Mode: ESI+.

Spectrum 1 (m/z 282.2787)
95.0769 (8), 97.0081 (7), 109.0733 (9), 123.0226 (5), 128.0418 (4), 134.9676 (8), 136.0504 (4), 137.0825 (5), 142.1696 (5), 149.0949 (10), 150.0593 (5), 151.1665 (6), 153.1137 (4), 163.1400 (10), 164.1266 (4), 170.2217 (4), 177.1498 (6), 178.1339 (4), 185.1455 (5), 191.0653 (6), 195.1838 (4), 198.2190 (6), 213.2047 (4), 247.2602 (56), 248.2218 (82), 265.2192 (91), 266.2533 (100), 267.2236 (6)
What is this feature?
Tentative composition C18H36NO+. Some main peaks are unassigned, so the spectrum may be mixed. Observed at 90.6 min. Collision energy 35.

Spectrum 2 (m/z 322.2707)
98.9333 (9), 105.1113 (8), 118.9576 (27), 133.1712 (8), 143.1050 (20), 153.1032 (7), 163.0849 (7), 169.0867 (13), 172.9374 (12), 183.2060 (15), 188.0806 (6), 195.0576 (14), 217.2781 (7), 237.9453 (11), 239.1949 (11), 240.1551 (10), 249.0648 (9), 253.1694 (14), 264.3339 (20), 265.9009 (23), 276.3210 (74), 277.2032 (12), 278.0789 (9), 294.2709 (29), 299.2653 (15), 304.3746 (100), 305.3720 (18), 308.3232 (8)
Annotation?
Tentative composition C18H37NNaO2+. Another ion of the same compound would help confirm this. Some main peaks are unassigned, so the spectrum may be mixed. Observed at 90.5 min. Collision energy 35.

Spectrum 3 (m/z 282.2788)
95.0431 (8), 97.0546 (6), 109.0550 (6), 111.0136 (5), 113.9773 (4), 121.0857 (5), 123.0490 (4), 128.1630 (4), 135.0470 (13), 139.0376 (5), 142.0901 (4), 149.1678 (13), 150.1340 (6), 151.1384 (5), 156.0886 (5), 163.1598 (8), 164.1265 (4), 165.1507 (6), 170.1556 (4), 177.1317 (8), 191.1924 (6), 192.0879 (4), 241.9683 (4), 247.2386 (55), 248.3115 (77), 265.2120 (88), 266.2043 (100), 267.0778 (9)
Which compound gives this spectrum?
Tentative composition C18H36NO+. Some main peaks are unassigned, so the spectrum may be mixed. Observed at 91.4 min. Collision energy 35.

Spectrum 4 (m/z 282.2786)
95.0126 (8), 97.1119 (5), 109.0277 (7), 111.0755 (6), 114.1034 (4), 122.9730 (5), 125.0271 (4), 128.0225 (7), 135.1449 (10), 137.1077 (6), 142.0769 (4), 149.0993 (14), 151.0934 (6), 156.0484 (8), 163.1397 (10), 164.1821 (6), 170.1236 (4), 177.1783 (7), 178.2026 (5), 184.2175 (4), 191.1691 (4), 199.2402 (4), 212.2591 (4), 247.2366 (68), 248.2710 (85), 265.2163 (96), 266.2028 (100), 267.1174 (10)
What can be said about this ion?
Tentative composition C18H36NO+. Another ion of the same compound would help confirm this. Some main peaks are unassigned, so the spectrum may be mixed. Observed at 91.3 min. Collision energy 35.

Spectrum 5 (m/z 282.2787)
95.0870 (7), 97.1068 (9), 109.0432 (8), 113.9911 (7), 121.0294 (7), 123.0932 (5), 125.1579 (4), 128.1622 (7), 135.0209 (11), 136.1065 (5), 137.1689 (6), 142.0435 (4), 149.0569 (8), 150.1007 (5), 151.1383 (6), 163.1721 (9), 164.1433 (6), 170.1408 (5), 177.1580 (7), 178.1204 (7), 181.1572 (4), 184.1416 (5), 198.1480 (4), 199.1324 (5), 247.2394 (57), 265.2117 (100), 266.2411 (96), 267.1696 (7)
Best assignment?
Tentative composition C18H36NO+. Some main peaks are unassigned, so the spectrum may be mixed. Observed at 90.6 min. Collision energy 35.

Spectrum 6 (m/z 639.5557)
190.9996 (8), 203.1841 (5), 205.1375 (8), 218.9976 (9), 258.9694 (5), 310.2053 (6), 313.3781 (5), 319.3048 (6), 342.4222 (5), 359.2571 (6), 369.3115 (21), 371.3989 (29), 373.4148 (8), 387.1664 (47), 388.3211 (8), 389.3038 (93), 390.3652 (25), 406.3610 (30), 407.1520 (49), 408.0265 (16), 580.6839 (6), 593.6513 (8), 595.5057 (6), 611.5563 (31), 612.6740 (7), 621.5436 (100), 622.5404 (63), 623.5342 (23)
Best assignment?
Tentative composition C39H75O6+. Some main peaks are unassigned, so the spectrum may be mixed. Observed at 91.1 min. Collision energy 35.

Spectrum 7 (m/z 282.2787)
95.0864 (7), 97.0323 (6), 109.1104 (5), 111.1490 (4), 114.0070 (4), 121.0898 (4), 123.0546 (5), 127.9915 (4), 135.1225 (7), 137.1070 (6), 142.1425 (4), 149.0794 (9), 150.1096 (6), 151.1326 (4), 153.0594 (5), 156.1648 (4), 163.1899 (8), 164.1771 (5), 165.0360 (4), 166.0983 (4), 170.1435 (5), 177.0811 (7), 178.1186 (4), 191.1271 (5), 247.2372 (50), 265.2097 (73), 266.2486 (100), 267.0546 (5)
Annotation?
Tentative composition C18H36NO+. Some main peaks are unassigned, so the spectrum may be mixed. Observed at 91.3 min. Collision energy 35.

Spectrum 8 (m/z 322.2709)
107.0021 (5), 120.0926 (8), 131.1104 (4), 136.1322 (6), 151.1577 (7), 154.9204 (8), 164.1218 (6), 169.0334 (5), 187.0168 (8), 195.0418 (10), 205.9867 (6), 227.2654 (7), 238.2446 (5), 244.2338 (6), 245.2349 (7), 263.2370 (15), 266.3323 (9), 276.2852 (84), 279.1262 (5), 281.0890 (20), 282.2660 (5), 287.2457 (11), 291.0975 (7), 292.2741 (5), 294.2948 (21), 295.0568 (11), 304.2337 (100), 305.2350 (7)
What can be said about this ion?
Tentative composition C18H37NNaO2+. Another ion of the same compound would help confirm this. Some main peaks are unassigned, so the spectrum may be mixed. Observed at 90.9 min. Collision energy 35.

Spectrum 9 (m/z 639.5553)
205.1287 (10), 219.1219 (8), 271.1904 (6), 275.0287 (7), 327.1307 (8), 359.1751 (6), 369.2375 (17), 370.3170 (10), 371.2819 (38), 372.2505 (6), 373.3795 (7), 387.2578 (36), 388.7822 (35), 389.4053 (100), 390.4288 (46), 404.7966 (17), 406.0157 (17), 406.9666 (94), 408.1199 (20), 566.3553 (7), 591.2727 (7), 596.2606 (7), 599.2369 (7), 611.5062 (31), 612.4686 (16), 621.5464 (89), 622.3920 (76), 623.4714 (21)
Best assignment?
Tentative composition C39H75O6+. Some main peaks are unassigned, so the spectrum may be mixed. Observed at 91.5 min. Collision energy 35.

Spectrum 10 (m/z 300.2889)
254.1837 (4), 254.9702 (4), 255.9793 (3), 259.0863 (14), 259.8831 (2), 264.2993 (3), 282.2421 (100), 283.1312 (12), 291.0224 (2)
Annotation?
Tentative composition C18H38NO2+. This scan alone may not settle the call. Some main peaks are unassigned, so the spectrum may be mixed. Observed at 90.5 min. Collision energy 35.

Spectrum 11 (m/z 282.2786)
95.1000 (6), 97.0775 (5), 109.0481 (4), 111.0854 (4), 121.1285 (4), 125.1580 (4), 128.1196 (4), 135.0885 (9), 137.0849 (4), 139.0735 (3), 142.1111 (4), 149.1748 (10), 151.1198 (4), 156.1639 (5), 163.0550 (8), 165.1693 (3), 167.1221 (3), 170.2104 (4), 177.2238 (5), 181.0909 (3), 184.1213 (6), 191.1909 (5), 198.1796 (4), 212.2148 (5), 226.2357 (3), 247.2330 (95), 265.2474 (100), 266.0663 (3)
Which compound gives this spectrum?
Tentative composition C18H36NO+. Some main peaks are unassigned, so the spectrum may be mixed. Observed at 91.3 min. Collision energy 35.

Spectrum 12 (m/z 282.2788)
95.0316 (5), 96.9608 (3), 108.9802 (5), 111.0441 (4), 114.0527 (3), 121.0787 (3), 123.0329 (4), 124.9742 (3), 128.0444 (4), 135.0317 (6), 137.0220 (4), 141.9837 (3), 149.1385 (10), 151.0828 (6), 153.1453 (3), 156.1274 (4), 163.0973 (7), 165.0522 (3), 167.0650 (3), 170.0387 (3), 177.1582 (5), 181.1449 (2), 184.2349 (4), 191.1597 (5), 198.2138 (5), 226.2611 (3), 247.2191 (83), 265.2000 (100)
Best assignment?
Tentative composition C18H36NO+. Some main peaks are unassigned, so the spectrum may be mixed. Observed at 90.5 min. Collision energy 35.

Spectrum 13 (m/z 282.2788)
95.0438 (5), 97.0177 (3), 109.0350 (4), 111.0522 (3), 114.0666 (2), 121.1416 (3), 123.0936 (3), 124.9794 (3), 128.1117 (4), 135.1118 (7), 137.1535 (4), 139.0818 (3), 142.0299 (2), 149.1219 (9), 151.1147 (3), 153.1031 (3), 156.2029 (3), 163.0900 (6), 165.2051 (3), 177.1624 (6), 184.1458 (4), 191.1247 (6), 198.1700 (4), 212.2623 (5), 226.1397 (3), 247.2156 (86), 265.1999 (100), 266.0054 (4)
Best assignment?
Tentative composition C18H36NO+. Some main peaks are unassigned, so the spectrum may be mixed. Observed at 90.9 min. Collision energy 35.

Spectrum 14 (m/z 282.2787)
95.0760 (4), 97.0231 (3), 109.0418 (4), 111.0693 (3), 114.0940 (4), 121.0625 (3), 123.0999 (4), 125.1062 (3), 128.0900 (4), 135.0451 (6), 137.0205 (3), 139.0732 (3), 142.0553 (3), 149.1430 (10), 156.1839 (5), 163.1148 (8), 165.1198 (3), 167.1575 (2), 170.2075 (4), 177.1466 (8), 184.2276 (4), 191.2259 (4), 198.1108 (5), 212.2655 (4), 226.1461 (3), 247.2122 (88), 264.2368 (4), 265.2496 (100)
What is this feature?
Tentative composition C18H36NO+. Observed at 91.3 min. Collision energy 35.

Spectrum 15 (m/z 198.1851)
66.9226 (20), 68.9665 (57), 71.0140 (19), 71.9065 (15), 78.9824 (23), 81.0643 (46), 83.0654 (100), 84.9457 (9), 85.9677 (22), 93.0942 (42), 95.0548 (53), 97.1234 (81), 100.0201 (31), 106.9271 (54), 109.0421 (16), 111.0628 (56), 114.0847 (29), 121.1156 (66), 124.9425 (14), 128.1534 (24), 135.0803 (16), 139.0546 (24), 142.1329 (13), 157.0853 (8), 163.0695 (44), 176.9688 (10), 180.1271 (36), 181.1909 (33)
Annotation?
Tentative composition C12H24NO+. Some main peaks are unassigned, so the spectrum may be mixed. Observed at 90.5 min. Collision energy 35.

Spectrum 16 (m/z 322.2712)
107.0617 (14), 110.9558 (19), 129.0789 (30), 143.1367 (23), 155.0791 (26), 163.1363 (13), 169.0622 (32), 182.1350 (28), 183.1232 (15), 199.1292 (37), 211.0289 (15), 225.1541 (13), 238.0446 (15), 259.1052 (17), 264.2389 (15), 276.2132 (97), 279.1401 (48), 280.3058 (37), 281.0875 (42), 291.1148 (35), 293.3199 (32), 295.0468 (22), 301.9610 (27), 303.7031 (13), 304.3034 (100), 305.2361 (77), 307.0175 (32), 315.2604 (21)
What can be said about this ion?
Tentative composition C18H37NNaO2+. Another ion of the same compound would help confirm this. Some main peaks are unassigned, so the spectrum may be mixed. Observed at 91.0 min. Collision energy 35.

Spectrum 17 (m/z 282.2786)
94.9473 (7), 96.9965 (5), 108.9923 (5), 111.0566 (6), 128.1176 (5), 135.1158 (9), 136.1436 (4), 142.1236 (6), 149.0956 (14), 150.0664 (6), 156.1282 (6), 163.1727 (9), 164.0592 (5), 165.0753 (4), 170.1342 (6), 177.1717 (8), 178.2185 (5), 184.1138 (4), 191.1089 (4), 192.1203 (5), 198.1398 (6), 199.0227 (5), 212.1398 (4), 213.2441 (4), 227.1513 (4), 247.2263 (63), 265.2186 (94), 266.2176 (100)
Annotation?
Tentative composition C18H36NO+. This scan alone may not settle the call. Some main peaks are unassigned, so the spectrum may be mixed. Observed at 90.9 min. Collision energy 35.

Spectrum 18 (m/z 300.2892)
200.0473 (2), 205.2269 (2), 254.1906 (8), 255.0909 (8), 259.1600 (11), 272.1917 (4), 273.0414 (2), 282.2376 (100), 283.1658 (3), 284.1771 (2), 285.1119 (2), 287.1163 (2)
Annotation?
Tentative composition C18H38NO2+. Some main peaks are unassigned, so the spectrum may be mixed. Observed at 90.5 min. Collision energy 35.

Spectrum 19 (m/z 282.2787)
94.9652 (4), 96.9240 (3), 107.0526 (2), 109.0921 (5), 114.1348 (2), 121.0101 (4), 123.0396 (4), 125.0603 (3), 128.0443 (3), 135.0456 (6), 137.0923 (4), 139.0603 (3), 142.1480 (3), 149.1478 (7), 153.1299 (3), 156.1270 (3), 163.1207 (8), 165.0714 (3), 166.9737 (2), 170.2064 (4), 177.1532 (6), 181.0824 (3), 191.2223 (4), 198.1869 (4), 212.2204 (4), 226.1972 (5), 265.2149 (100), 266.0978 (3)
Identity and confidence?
Tentative composition C18H36NO+. Some main peaks are unassigned, so the spectrum may be mixed. Observed at 90.8 min. Collision energy 35.

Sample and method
Instrument: LTQ-FT (Thermo Fisher Scientific)
Sample: blank injection
Title: LC-MS analysis of parsley
